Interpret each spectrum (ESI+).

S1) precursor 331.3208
strong (>30%): 57.034 [C3H5O+] 75.044 [C3H7O2+] 93.055 [C3H9O3+] 57.070 [C4H9+] 71.086 [C5H11+] 85.101 [C6H13+]
medium (5-30%): 95.086 [C7H11+] 81.070 [C6H9+] 121.101 [C9H13+] 97.101 [C7H13+] 301.054 261.869 91.054 163.113
-> Likely the lipid MG O-17:0 (C20H42O3, [M+H]+). RT = 510 s

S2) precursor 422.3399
strong (>30%): 422.340 [C27H45NNaO+ (precursor)] 105.070 [C8H9+] 122.096 [C8H12N+]
medium (5-30%): 86.096 [C5H12N+] 81.070 [C6H9+] 132.102 72.081 [C4H10N+] 79.054 [C6H7+] 95.085 [C7H11+] 86.060 [C4H8NO+] 109.101 [C8H13+] 55.055 [C4H7+] 203.963 402.892
-> Tentative composition C27H45NNaO+. RT = 516 s

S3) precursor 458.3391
strong (>30%): 120.081 [C8H10N+] 166.086 458.339 [C30H45NNaO+ (precursor)]
weak (<5%): 95.085 81.070 416.984
-> C30H45NNaO+; most likely C30H45NO as [M+Na]+. No structure assigned. Likely class: Fatty Acyls. This ion alone may not settle the call. RT = 530 s

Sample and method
Source given for the study: environmental samples
Mass spectrometer: Q Exactive
Method: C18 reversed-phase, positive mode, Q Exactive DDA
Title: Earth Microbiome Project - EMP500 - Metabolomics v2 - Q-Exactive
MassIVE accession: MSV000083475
